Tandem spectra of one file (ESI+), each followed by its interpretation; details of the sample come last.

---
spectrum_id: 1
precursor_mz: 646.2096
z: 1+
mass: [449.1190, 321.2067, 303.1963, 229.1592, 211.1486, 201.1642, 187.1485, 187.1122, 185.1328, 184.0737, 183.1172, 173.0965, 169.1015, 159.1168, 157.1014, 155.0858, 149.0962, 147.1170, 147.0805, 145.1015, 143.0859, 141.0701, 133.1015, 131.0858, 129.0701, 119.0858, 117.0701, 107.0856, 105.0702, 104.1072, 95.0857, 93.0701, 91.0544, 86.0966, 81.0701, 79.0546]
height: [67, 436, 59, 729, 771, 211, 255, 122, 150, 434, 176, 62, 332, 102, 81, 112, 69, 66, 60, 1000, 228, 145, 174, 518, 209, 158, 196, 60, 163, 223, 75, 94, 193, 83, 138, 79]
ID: Formula candidates: C26H36N3O16+ (score 0.26, explains 100%); C24H41NO17P+ (score 0.10, explains 100%). Small ions: 169.1015 C13H13+, 159.1168 C12H15+, 157.1014 C12H13+, 155.0858 C12H11+, 149.0962 C10H13O+, 147.1170 C11H15+, 145.1015 C11H13+, 143.0859 C11H11+, 141.0701 C11H9+, 133.1015 C10H13+, 131.0858 C10H11+, 129.0701 C10H9+, 119.0858 C9H11+, 117.0701 C9H9+, 107.0856 C8H11+, 105.0702 C8H9+, 104.1072 C5H14NO+, 95.0857 C7H11+, 93.0701 C7H9+, 91.0544 C7H7+, 86.0966 C5H12N+, 81.0701 C6H9+, 79.0546 C6H7+. Possible markers: 104.1072 (choline), 91.0544 (benzyl or tropylium). RT = 508 s

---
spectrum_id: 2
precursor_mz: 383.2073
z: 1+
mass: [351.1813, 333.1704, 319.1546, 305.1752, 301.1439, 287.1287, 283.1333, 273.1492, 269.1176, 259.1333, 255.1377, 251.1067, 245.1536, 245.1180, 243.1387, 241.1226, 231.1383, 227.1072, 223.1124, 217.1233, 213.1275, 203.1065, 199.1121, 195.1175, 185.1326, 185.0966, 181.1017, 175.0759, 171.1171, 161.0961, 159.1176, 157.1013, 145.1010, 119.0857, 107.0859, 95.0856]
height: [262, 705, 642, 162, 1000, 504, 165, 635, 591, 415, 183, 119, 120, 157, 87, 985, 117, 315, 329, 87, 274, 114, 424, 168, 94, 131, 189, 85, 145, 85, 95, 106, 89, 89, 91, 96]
assignment: ["C19H27O6+ (CH4O lost)", "C19H25O5+ (CH6O2 lost)", "C18H23O5+ (C2H8O2 lost)", "C18H25O4+ (C2H6O3 lost)", "C18H21O4+ (C2H10O3 lost)", "C17H19O4+ (C3H12O3 lost)", "C18H19O3+", "C17H21O3+", "C17H17O3+", null, "C17H19O2+", "C17H15O2+", "C16H21O2+", null, null, null, "C15H19O2+", null, null, "C14H17O2+", null, "C13H15O2+", "C14H15O+", "C15H15+", "C14H17+", "C13H13O+", "C14H13+", "C11H11O2+", "C13H15+", "C11H13O+", "C12H15+", "C12H13+", "C11H13+", "C9H11+", "C8H11+", "C7H11+"]
ID: Best ion formula, uncertain: C20H31O7+. RT = 509 s

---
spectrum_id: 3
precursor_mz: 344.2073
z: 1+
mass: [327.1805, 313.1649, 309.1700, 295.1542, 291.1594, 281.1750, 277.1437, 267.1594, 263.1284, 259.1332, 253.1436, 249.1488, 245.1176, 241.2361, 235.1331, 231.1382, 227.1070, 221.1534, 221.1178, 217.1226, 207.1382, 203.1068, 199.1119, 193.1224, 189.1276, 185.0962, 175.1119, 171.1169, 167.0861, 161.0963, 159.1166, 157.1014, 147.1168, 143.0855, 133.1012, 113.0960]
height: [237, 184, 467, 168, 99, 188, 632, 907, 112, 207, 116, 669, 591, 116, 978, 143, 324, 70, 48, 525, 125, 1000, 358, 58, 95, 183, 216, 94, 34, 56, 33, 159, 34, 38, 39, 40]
assignment: ["C17H27O6+ (NH3 lost)", "C16H25O6+ (CH5N lost)", "C17H25O5+ (H2O + NH3 lost)", "C16H23O5+ (CH7NO lost)", "C17H23O4+ (2 H2O + NH3 lost)", "C16H25O4+ (CH5NO2 lost)", "C16H21O4+ (CH9NO2 lost)", "C15H23O4+ (C2H7NO2 lost)", "C15H19O4+ (C2H11NO2 lost)", "C16H19O3+ (CH11NO3 lost)", "C14H21O4+ (C3H9NO2 lost)", "C15H21O3+ (C2H9NO3 lost)", "C15H17O3+ (C2H13NO3 lost)", null, "C14H19O3+", "C15H19O2+", "C15H15O2+", "C14H21O2+", null, "C14H17O2+", "C13H19O2+", null, "C14H15O+", "C12H17O2+", "C13H17O+", "C13H13O+", "C12H15O+", "C13H15+", null, "C11H13O+", null, "C12H13+", null, null, null, "C7H13O+"]
ID: C17H30NO6+; most likely C17H26O6 as [M+NH4]+. No structure assigned. RT = 511 s

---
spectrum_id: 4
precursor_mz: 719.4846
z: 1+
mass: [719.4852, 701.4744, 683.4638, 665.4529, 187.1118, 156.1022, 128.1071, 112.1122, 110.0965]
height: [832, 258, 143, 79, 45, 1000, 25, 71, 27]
assignment: ["C40H67N2O9+ precursor", "C40H65N2O8+ (H2O lost)", "C40H63N2O7+ (2 H2O lost)", "C40H61N2O6+ (3 H2O lost)", "C13H15O+", "C8H14NO2+", null, "C7H14N+", null]
ID: Best ion formula, uncertain: C40H67N2O9+. RT = 513 s

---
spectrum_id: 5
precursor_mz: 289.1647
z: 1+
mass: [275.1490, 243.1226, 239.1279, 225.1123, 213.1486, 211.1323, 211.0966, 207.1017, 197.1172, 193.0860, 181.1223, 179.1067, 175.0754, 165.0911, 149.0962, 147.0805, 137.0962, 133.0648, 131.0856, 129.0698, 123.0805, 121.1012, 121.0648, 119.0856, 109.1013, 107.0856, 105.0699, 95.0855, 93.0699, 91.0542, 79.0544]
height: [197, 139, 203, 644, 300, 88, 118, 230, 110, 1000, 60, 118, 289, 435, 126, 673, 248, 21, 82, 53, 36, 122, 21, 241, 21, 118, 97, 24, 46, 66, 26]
assignment: ["C13H23O6+ (CH2 lost)", "C12H19O5+ (C2H6O lost)", "C13H19O4+ (CH6O2 lost)", "C12H17O4+ (C2H8O2 lost)", "C12H21O3+ (C2H4O3 lost)", "C12H19O3+ (C2H6O3 lost)", "C11H15O4+ (C3H10O2 lost)", "C12H15O3+ (C2H10O3 lost)", "C11H17O3+ (C3H8O3 lost)", "C11H13O3+ (C3H12O3 lost)", "C11H17O2+", "C11H15O2+", "C11H11O2+", null, "C10H13O+", "C10H11O+", "C9H13O+", null, "C10H11+", "C10H9+", null, "C9H13+", null, "C9H11+", null, "C8H11+", "C8H9+", null, "C7H9+", "C7H7+", null]
ID: [M+H]+ of C14H24O6; a weak lead is trimethyl octane-1,1,8-tricarboxylate, COC(=O)CCCCCCCC(C(=O)OC)C(=O)OC or something close to it. RT = 515 s.
Possible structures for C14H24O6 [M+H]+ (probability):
trimethyl octane-1,1,8-tricarboxylate, COC(=O)CCCCCCCC(C(=O)OC)C(=O)OC, p=0.13
not listed, p=0.87

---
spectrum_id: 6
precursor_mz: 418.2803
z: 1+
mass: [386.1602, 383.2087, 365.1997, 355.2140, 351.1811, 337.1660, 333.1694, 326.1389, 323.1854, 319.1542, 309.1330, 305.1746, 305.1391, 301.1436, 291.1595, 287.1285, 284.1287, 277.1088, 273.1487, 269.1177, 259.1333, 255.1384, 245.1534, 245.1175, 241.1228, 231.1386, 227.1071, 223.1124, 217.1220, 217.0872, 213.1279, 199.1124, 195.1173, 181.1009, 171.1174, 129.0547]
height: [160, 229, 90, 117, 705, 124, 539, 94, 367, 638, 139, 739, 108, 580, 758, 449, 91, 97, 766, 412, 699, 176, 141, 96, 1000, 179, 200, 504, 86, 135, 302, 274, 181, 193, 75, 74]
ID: The ion is C21H40NO7+. A better scan would help confirm this. Some main peaks are unassigned, so the spectrum may be mixed. RT = 516 s

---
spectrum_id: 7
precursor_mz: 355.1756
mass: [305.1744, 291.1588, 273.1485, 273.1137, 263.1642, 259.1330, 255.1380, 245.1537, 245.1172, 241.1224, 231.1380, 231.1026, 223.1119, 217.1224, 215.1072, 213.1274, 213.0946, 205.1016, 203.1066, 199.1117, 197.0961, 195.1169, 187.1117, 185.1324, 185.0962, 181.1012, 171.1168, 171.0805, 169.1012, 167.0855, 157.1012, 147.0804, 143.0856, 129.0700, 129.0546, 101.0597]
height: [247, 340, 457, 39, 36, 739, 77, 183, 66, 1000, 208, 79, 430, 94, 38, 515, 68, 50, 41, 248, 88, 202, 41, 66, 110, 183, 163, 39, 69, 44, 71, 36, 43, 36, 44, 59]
assignment: [null, "C17H23O4+ (CH2O2 + H2O lost)", "C17H21O3+ (CH6O4 lost)", null, null, "C16H19O3+ (C2H8O4 lost)", "C17H19O2+", "C16H21O2+", "C15H17O3+", "C16H17O2+", "C15H19O2+", null, "C16H15O+", "C14H17O2+", null, "C15H17O+", null, "C16H13+", "C13H15O2+", null, null, "C15H15+", "C13H15O+", "C14H17+", "C13H13O+", "C14H13+", "C13H15+", null, "C13H13+", "C13H11+", "C12H13+", null, "C11H11+", null, "C6H9O3+", "C5H9O2+"]
ID: C18H27O7+; most likely C18H26O7 as [M+H]+. No structure assigned. RT = 517 s

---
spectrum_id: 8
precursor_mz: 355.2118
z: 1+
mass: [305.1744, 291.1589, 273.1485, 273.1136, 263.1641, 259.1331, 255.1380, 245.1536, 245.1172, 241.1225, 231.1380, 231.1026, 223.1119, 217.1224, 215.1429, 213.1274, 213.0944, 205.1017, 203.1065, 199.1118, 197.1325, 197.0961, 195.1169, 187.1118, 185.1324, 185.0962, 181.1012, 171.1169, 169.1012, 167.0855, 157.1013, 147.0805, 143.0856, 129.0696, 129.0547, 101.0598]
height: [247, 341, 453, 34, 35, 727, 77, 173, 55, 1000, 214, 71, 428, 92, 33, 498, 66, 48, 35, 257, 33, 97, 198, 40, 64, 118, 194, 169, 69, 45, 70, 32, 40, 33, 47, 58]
assignment: ["C18H25O4+ (CH6O2 lost)", "C17H23O4+ (C2H8O2 lost)", "C17H21O3+ (C2H10O3 lost)", null, null, "C16H19O3+ (C3H12O3 lost)", "C17H19O2+", "C16H21O2+", null, "C16H17O2+", null, null, "C16H15O+", null, null, null, null, null, null, null, null, null, "C15H15+", "C13H15O+", "C14H17+", "C13H13O+", "C14H13+", "C13H15+", "C13H13+", "C13H11+", "C12H13+", null, "C11H11+", null, "C6H9O3+", "C5H9O2+"]
ID: C19H31O6+; most likely C19H30O6 as [M+H]+. No structure assigned. RT = 518 s

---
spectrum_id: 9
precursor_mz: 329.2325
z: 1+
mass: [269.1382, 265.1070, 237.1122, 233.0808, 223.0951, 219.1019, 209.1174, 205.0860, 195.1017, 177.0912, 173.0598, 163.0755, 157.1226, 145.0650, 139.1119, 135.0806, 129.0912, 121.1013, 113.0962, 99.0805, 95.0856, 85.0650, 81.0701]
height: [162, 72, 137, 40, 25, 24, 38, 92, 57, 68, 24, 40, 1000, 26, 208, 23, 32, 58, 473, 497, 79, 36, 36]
assignment: [null, null, null, null, null, null, null, null, null, "C11H13O2+", null, "C10H11O2+", "C9H17O2+", null, "C9H15O+", null, null, "C9H13+", "C7H13O+", "C6H11O+", "C7H11+", null, null]
ID: Best ion formula, uncertain: C18H33O5+. RT = 519 s

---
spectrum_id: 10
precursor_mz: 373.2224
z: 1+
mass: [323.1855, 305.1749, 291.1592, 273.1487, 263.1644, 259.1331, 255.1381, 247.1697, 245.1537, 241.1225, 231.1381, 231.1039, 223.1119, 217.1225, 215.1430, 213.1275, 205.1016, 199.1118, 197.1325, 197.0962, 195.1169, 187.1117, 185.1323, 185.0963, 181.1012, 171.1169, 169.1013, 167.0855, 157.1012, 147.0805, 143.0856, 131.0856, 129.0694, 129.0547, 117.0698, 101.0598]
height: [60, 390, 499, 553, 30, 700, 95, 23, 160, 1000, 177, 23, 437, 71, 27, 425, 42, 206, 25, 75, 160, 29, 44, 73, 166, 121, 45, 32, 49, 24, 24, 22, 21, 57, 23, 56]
assignment: ["C18H27O5+ (CH6O2 lost)", "C18H25O4+ (CH8O3 lost)", "C17H23O4+ (C2H10O3 lost)", "C17H21O3+", null, "C16H19O3+", "C17H19O2+", null, "C16H21O2+", "C16H17O2+", null, null, null, null, null, null, "C16H13+", "C14H15O+", null, "C14H13O+", "C15H15+", null, "C14H17+", "C13H13O+", "C14H13+", "C13H15+", "C13H13+", null, "C12H13+", null, null, null, null, "C6H9O3+", null, "C5H9O2+"]
ID: C19H33O7+; most likely C19H32O7 as [M+H]+. No structure assigned. RT = 519 s

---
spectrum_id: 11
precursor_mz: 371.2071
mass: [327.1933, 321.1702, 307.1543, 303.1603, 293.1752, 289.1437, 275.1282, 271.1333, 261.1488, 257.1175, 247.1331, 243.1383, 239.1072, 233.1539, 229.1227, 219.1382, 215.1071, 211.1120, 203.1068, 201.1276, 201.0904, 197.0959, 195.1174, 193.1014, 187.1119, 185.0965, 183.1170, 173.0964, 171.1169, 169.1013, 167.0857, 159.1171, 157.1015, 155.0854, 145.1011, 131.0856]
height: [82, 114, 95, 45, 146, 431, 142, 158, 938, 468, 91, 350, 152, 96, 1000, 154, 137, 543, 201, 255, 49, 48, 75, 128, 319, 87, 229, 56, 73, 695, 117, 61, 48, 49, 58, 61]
assignment: [null, "C18H25O5+ (CH6O2 lost)", "C17H23O5+ (C2H8O2 lost)", "C18H23O4+ (CH8O3 lost)", "C17H25O4+ (C2H6O3 lost)", "C17H21O4+ (C2H10O3 lost)", "C16H19O4+ (C3H12O3 lost)", "C17H19O3+", "C16H21O3+", "C16H17O3+", null, "C16H19O2+", "C16H15O2+", "C15H21O2+", null, "C14H19O2+", null, null, "C13H15O2+", "C14H17O+", "C13H13O2+", "C14H13O+", "C15H15+", "C15H13+", "C13H15O+", "C13H13O+", "C14H15+", "C12H13O+", "C13H15+", "C13H13+", "C13H11+", "C12H15+", "C12H13+", "C12H11+", "C11H13+", "C10H11+"]
ID: C19H31O7+; most likely C19H30O7 as [M+H]+. No structure assigned. RT = 523 s

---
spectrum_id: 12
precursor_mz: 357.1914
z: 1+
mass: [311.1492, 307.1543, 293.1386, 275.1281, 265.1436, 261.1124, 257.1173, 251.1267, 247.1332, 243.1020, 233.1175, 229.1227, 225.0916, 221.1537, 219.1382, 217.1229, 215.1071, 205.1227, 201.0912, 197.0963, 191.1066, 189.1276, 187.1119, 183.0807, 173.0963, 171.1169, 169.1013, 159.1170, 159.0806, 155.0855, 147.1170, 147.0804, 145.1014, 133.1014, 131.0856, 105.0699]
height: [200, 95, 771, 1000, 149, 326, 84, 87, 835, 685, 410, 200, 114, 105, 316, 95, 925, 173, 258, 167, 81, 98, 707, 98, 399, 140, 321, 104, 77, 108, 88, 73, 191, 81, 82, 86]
assignment: ["C16H23O6+ (C2H6O lost)", "C17H23O5+ (CH6O2 lost)", "C16H21O5+ (C2H8O2 lost)", "C16H19O4+ (C2H10O3 lost)", "C15H21O4+ (C3H8O3 lost)", "C15H17O4+ (C3H12O3 lost)", "C16H17O3+", null, "C15H19O3+", "C15H15O3+", null, "C15H17O2+", "C15H13O2+", "C14H21O2+", "C14H19O2+", null, null, "C13H17O2+", null, null, "C12H15O2+", "C13H17O+", "C13H15O+", "C13H11O+", "C12H13O+", "C13H15+", "C13H13+", "C12H15+", "C11H11O+", "C12H11+", "C11H15+", "C10H11O+", "C11H13+", "C10H13+", "C10H11+", "C8H9+"]
ID: C18H29O7+; most likely C18H28O7 as [M+H]+. No structure assigned. RT = 524 s

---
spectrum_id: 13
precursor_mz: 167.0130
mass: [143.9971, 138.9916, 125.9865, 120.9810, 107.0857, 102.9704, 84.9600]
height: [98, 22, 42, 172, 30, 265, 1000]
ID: Reads as inorganic or metal-containing ion. RT = 525 s

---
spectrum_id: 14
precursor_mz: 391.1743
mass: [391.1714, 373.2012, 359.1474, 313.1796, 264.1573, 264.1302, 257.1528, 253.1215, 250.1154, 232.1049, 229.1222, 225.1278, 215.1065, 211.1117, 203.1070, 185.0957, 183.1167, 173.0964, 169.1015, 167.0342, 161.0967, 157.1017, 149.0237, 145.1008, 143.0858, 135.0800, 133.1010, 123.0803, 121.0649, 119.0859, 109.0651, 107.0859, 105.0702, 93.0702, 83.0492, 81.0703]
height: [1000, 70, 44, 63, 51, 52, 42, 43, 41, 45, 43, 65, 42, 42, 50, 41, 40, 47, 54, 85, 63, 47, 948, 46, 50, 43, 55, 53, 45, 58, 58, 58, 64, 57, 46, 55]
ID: Formula candidates: C21H27O7+ (score 0.32, explains 91%). Small ions: 169.1015 C13H13+, 143.0858 C11H11+, 133.1010 C10H13+, 123.0803 C8H11O+, 119.0859 C9H11+, 109.0651 C7H9O+, 107.0859 C8H11+, 105.0702 C8H9+, 93.0702 C7H9+, 81.0703 C6H9+. RT = 526 s

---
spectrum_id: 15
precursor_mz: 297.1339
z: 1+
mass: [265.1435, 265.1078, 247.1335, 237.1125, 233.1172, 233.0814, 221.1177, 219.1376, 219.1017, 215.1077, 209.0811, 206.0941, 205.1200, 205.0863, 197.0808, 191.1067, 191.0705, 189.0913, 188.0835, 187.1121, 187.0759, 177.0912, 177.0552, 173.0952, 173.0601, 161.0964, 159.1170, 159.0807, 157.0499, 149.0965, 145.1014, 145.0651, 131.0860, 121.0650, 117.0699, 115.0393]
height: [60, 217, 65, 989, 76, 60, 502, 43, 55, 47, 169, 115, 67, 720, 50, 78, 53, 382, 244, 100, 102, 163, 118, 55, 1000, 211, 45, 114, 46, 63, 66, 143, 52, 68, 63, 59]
assignment: [null, "C14H17O5+ (CH4O lost)", null, "C13H17O4+ (C2H4O2 lost)", "C14H17O3+ (CH2O2 + H2O lost)", "C13H13O4+ (C2H8O2 lost)", "C13H17O3+ (C2H4O3 lost)", "C14H19O2+ (CH2O4 lost)", "C13H15O3+ (C2H6O3 lost)", "C14H15O2+ (CH6O4 lost)", "C11H13O4+ (C4H8O2 lost)", "C12H14O3+•", null, "C12H13O3+ (C3H8O3 lost)", "C10H13O4+", "C12H15O2+", "C11H11O3+", "C12H13O2+", "C12H12O2+•", "C13H15O+", "C12H11O2+", "C11H13O2+", "C10H9O3+", null, null, "C11H13O+", "C12H15+", "C11H11O+", "C7H9O4+", "C10H13O+", "C11H13+", "C10H9O+", "C10H11+", "C8H9O+", "C9H9+", "C5H7O3+"]
ID: C15H21O6+; most likely C15H20O6 as [M+H]+. No structure assigned. RT = 526 s

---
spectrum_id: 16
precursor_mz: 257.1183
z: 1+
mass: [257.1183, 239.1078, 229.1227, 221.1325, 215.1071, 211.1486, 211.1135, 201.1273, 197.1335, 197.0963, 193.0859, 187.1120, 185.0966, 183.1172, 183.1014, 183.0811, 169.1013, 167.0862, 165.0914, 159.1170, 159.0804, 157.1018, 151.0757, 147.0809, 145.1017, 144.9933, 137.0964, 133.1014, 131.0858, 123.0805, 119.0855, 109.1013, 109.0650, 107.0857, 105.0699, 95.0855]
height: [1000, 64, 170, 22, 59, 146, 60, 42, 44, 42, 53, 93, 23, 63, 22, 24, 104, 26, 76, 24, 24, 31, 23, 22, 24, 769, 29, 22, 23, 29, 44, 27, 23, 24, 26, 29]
assignment: ["C11H22NaO3S+ precursor", "C11H20NaO2S+ (H2O lost)", "C10H22NaO2S+ (CO lost)", null, "C9H20NaO2S+ (C2H2O lost)", null, "C10H20NaOS+ (CH2O2 lost)", null, null, null, null, null, null, "C9H20NaS+ (C2H2O3 lost)", null, null, null, null, null, null, null, null, null, null, null, "C3H6NaO3S+", null, null, null, null, "C9H11+", null, null, null, null, null]
ID: Best ion formula, uncertain: C11H22NaO3S+. RT = 528 s

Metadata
Source given for the study: environmental samples
Acquired on: Q Exactive
Sample: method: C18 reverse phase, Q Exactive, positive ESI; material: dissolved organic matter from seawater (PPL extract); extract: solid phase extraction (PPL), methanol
Project: Lab ETNP 2017 and 2018
Repository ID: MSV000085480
